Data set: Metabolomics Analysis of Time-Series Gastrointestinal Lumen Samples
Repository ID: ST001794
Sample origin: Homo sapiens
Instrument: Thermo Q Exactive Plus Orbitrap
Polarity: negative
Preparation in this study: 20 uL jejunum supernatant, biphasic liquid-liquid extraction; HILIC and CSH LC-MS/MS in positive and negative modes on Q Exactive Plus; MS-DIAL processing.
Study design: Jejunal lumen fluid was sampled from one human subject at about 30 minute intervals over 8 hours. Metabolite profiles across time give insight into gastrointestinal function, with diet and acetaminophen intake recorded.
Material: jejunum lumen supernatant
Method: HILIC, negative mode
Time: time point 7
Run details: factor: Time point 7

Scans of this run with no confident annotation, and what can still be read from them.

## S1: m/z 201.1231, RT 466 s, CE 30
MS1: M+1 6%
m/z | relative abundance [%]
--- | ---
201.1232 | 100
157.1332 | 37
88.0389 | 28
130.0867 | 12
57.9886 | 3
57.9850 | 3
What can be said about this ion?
[M-H]- of C9H18N2O3; probably Ala-Leu, CC(C)CC(NC(=O)C(C)N)C(=O)O or a near isomer.
Structure candidates for C9H18N2O3 [M-H]-, most likely first: Ala-Leu, CC(C)CC(NC(=O)C(C)N)C(=O)O (0.79); Ala-Ile, CCC(C)C(NC(=O)C(C)N)C(=O)O (0.03); none of these (0.18)
Annotated peaks: m/z 88.0389 C3H6NO2-; m/z 130.0867 C6H12NO2-; m/z 157.1332 C8H17N2O-; m/z 201.1232 C9H17N2O3- precursor

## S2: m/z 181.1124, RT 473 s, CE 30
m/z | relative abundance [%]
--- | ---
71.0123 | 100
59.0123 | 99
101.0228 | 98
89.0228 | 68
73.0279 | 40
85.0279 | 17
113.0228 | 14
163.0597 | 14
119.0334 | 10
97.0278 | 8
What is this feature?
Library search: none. No confident formula. The spectrum may be mixed.

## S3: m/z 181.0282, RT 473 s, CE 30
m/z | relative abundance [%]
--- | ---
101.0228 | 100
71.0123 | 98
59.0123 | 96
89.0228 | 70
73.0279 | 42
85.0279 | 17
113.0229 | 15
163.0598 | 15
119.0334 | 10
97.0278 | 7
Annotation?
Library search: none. Formula candidates: C4H9N2O4S- (score 0.28, explains 77%). By mass alone: 89.0228 C3H5O3-, 73.0279 C3H5O2-, 71.0123 C3H3O2-, 59.0123 C2H3O2-. The spectrum may be mixed.
